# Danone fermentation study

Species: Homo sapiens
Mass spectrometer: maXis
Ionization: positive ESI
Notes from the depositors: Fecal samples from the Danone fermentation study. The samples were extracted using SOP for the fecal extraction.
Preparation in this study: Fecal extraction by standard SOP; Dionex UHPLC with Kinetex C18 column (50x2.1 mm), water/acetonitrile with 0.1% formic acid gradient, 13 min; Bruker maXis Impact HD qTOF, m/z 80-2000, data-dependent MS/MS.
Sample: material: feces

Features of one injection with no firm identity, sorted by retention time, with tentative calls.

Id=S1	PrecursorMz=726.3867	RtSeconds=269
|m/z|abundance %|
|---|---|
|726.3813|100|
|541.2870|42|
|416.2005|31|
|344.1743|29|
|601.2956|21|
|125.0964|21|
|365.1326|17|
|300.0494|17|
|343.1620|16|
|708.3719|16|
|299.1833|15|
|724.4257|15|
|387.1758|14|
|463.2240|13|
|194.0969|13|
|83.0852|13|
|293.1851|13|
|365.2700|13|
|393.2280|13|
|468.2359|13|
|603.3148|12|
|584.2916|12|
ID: By mass alone: 125.0964 C8H13O+, 83.0852 C6H11+.

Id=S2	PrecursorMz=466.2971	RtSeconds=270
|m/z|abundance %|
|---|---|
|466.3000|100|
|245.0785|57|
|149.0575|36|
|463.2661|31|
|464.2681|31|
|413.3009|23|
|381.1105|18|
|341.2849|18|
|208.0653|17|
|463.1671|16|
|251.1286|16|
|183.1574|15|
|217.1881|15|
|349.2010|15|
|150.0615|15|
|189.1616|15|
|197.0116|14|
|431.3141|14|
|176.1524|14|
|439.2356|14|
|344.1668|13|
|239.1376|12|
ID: Best ion formula, uncertain: C26H44NO4S+. This scan alone may not settle the call.

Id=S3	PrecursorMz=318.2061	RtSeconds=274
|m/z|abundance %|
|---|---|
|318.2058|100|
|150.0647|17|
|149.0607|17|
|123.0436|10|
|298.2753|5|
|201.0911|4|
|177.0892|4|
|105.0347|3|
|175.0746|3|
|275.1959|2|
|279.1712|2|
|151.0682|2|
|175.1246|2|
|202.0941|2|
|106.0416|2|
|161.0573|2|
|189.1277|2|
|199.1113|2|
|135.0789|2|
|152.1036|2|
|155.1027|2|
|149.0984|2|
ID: Best ion formula, uncertain: C19H28NO3+.

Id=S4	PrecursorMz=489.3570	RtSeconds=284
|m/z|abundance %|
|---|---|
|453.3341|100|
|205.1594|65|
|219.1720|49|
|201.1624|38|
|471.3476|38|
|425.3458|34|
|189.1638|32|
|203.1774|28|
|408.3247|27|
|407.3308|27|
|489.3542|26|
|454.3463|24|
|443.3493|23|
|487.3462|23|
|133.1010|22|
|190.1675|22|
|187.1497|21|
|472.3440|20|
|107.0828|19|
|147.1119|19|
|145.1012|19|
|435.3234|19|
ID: The ion is C30H49O5+. This scan alone may not settle the call.

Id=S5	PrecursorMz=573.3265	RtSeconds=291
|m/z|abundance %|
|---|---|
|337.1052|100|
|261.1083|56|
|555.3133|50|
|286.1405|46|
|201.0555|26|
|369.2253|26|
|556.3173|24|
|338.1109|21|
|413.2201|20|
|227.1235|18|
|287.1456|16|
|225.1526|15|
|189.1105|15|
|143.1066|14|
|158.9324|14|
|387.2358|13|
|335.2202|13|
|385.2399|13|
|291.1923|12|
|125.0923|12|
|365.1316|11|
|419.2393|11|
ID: By mass alone: 143.1066 C8H15O2+.

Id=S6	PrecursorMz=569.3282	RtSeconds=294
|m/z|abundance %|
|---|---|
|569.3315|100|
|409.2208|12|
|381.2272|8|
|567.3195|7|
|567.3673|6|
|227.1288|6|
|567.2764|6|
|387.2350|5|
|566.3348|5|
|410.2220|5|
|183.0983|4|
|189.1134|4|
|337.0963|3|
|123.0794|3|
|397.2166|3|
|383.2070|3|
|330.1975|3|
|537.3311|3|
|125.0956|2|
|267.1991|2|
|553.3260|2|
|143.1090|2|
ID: Best ion formula, uncertain: C28H50NaO10+. This ion alone may not settle the call.

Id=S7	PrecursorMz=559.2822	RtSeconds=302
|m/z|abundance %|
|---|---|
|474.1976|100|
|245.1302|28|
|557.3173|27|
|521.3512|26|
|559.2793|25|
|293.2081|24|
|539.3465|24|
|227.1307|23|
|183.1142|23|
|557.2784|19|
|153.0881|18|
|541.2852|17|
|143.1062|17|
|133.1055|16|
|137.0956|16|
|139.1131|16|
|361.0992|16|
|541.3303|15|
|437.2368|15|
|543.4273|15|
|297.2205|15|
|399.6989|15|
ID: By mass alone: 143.1062 C8H15O2+, 137.0956 C9H13O+.

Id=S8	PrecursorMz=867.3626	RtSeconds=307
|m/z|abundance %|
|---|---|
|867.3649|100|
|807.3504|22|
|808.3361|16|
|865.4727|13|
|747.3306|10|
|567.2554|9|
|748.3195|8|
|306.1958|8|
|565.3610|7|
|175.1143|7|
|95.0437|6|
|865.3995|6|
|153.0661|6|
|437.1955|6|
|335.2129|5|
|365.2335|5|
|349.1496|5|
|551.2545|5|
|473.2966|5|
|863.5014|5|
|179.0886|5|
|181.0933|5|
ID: Best ion formula, uncertain: C40H60NaO19+. This scan alone may not settle the call.
